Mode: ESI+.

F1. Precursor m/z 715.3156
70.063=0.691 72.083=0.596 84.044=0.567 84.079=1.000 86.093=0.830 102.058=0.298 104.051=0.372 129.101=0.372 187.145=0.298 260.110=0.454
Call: By mass alone: 84.044 C4H6NO+. Possible markers: 84.044 (glutamate or glutamine fragment). RT = 8.7 min

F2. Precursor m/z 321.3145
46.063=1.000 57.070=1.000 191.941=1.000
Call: Best ion formula, uncertain: C22H41O+. This ion alone may not settle the call. The spectrum may be mixed. RT = 9.6 min

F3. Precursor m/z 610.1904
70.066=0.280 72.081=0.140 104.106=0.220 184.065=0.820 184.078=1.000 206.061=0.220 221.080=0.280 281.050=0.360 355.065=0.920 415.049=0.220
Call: By mass alone: 104.106 C5H14NO+, 72.081 C4H10N+, 70.066 C4H8N+. Possible markers: 104.106 (choline), 70.066 (proline immonium). RT = 8.9 min

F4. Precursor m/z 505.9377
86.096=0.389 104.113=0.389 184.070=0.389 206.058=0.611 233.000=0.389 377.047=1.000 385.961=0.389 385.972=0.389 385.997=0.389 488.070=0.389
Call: By mass alone: 86.096 C5H12N+. Possible markers: 86.096 (leucine or isoleucine immonium). RT = 9.3 min

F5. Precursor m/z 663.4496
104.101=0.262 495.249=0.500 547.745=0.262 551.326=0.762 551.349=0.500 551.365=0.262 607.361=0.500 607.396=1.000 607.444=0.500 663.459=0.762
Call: [M+H]+ of C42H63O4P; best candidate, uncertain: Tris(2,4-di-tert-butylphenyl)phosphate, CC(C)(C)c1ccc(OP(=O)(Oc2ccc(C(C)(C)C)cc2C(C)(C)C)Oc2ccc(C(C)(C)C)cc2C(C)(C)C)c(C(C)(C)C)c1. RT = 9.7 min

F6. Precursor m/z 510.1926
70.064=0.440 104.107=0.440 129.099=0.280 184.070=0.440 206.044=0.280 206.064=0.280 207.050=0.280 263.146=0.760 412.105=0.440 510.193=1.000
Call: By mass alone: 104.107 C5H14NO+, 70.064 C4H8N+. Possible markers: 104.107 (choline), 70.064 (proline immonium). RT = 8.9 min

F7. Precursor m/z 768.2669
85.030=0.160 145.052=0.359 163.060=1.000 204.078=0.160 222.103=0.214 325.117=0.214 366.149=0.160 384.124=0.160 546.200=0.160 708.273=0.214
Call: No confident match or formula. RT = 8.6 min

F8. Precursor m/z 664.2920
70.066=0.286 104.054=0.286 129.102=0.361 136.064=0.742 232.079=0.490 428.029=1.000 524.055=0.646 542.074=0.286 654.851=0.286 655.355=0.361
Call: By mass alone: 70.066 C4H8N+. Possible markers: 70.066 (proline immonium). The spectrum may be mixed. RT = 8.9 min

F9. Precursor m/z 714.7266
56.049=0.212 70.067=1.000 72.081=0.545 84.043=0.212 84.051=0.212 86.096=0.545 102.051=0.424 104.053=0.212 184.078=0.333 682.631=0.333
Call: By mass alone: 86.096 C5H12N+, 72.081 C4H10N+, 56.049 C3H6N+. Possible markers: 86.096 (leucine or isoleucine immonium). RT = 9.0 min

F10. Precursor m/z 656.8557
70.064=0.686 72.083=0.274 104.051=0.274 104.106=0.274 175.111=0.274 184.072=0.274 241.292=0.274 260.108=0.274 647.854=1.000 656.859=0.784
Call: By mass alone: 104.106 C5H14NO+, 70.064 C4H8N+. Possible markers: 104.106 (choline), 70.064 (proline immonium). The spectrum may be mixed. RT = 8.7 min

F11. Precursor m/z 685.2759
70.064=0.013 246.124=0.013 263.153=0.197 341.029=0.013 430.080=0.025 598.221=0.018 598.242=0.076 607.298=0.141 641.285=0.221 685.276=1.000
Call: Mass differences fit CO2 to 641.285. By mass alone: 70.064 C4H8N+. Candidate ion formulas, none certain: C26H45N4O17+ (score 0.31, explains 90%). RT = 8.9 min

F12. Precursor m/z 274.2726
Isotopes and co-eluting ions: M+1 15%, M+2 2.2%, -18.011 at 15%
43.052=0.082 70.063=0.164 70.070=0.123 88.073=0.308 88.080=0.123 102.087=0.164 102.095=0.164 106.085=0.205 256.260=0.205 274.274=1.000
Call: Composition C16H36NO2+; not identified further. RT = 9.8 min

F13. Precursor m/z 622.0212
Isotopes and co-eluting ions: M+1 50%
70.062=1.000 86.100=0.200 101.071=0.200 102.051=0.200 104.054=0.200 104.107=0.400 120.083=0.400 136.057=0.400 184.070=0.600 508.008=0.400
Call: By mass alone: 104.107 C5H14NO+, 101.071 C4H9N2O+. Possible markers: 104.107 (choline). RT = 8.8 min

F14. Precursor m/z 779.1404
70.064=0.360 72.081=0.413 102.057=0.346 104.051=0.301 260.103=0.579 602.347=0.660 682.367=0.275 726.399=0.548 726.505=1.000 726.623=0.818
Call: By mass alone: 72.081 C4H10N+, 70.064 C4H8N+. Possible markers: 70.064 (proline immonium). The spectrum may be mixed. RT = 8.7 min

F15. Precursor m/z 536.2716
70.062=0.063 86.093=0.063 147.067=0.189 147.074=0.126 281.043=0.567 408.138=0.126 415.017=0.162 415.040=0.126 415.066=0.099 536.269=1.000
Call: Not annotated. RT = 9.3 min

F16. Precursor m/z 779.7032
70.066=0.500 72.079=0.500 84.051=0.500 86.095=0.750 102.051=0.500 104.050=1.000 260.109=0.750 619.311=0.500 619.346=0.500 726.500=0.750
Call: By mass alone: 104.050 C7H6N+, 72.079 C4H10N+, 70.066 C4H8N+. Possible markers: 70.066 (proline immonium). The spectrum may be mixed. RT = 8.8 min

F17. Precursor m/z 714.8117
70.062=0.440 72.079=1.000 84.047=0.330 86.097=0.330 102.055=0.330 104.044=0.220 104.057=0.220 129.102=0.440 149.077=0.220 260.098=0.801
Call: By mass alone: 102.055 C4H8NO2+, 86.097 C5H12N+, 72.079 C4H10N+. Possible markers: 86.097 (leucine or isoleucine immonium). The spectrum may be mixed. RT = 8.8 min

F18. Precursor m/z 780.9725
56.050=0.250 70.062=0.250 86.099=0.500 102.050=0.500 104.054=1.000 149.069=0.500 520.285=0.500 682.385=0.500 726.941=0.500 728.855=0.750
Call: Mass differences fit 3 H2O to 726.941. By mass alone: 56.050 C3H6N+. The spectrum may be mixed. RT = 8.7 min

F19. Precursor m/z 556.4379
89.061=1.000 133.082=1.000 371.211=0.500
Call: Composition C28H62NO9+; not identified further. This scan alone may not settle the call. Much of the strong signal is not assigned to this ion. The spectrum may be mixed. RT = 9.8 min

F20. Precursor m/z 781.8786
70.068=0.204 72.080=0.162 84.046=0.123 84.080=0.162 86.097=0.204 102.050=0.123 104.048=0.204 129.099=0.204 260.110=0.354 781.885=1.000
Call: By mass alone: 86.097 C5H12N+, 84.080 C5H10N+, 84.046 C4H6NO+, 72.080 C4H10N+. Possible markers: 86.097 (leucine or isoleucine immonium), 84.080 (lysine or pipecolate immonium), 84.046 (glutamate or glutamine fragment). The spectrum may be mixed. RT = 8.7 min

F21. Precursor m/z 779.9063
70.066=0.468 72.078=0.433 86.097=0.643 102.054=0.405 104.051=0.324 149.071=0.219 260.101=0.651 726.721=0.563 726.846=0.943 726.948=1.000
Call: By mass alone: 102.054 C4H8NO2+, 86.097 C5H12N+, 70.066 C4H8N+. Possible markers: 86.097 (leucine or isoleucine immonium), 70.066 (proline immonium). RT = 8.7 min

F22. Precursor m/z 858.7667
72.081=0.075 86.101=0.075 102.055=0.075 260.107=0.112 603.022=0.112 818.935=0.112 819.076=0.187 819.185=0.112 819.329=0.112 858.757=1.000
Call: By mass alone: 102.055 C4H8NO2+, 72.081 C4H10N+. The spectrum may be mixed. RT = 8.8 min

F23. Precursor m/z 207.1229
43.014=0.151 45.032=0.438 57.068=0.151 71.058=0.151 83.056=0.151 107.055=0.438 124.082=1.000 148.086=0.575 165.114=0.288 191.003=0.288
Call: By mass alone: 57.068 C4H9+, 45.032 C2H5O+. The spectrum may be mixed. RT = 9.8 min

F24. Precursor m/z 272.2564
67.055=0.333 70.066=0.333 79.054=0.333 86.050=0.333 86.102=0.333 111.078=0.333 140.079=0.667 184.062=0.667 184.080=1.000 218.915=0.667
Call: Best ion formula, uncertain: C16H34NO2+. This scan alone may not settle the call. Much of the strong signal is not assigned to this ion. RT = 9.6 min

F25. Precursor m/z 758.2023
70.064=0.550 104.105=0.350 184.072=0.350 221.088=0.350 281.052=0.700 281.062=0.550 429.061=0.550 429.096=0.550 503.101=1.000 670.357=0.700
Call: By mass alone: 104.105 C5H14NO+, 70.064 C4H8N+. Possible markers: 104.105 (choline), 70.064 (proline immonium). The spectrum may be mixed. RT = 9.0 min

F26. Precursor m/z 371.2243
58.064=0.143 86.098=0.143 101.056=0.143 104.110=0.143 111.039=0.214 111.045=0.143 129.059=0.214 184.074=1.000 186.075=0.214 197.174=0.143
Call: By mass alone: 111.045 C6H7O2+, 58.064 C3H8N+. RT = 8.6 min

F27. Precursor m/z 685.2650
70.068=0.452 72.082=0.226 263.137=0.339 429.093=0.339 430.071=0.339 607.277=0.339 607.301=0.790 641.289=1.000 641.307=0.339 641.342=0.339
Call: By mass alone: 72.082 C4H10N+. RT = 8.6 min

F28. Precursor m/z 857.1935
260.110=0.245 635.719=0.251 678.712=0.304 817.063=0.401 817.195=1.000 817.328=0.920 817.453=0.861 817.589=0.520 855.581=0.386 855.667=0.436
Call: Unknown. RT = 8.7 min

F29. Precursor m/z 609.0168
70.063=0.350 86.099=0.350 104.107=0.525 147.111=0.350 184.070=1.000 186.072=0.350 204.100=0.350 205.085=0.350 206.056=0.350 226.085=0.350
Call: By mass alone: 104.107 C5H14NO+. Possible markers: 104.107 (choline). RT = 8.8 min

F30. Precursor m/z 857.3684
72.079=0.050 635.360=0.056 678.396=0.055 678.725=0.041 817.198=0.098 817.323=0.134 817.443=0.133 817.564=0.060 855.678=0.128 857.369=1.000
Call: By mass alone: 72.079 C4H10N+. The spectrum may be mixed. RT = 8.6 min

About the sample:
Species: Homo sapiens
Acquired on: ABI Sciex 6600 TripleTOF
Genotype: wild type
Strain: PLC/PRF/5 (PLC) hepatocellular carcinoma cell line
Material: Cultured cells
This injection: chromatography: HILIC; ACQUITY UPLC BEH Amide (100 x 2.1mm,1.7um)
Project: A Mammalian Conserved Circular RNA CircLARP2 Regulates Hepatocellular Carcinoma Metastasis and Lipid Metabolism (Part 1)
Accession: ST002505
